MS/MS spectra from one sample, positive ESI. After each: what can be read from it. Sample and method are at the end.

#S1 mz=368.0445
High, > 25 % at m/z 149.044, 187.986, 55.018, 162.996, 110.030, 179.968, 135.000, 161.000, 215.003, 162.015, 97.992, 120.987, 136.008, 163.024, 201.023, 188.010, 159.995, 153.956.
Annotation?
Small ions: 55.018 C3H3O+. Retention time: 1.2 min.

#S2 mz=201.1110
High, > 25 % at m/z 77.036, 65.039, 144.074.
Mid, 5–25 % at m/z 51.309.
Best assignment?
Ion formula probably C10H17O4+. This ion alone may not settle the call. Some main peaks are unassigned, so the spectrum may be mixed. Retention time: 1.6 min.

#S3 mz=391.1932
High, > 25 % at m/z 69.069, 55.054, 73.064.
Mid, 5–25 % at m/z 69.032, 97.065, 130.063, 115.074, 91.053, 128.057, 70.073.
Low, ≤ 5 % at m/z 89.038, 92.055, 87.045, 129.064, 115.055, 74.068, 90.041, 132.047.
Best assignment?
Small ions: 69.069 C5H9+, 55.054 C4H7+. Retention time: 1.8 min.

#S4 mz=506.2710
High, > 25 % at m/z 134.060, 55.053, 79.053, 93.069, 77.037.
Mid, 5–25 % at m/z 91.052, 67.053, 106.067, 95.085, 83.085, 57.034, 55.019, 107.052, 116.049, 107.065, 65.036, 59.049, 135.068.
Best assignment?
Small ions: 83.085 C6H11+, 59.049 C3H7O+, 57.034 C3H5O+, 55.053 C4H7+, 55.019 C3H3O+. Retention time: 1.9 min.

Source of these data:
Organism: Antarctic bacteria
MS platform: Agilent QTOF
Preparation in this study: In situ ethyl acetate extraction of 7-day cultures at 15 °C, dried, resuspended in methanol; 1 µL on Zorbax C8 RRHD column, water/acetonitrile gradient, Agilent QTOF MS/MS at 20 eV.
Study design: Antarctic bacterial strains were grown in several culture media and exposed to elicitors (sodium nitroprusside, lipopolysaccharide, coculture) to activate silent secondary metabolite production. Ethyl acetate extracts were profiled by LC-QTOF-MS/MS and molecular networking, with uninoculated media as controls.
Medium: ISP4
Dataset: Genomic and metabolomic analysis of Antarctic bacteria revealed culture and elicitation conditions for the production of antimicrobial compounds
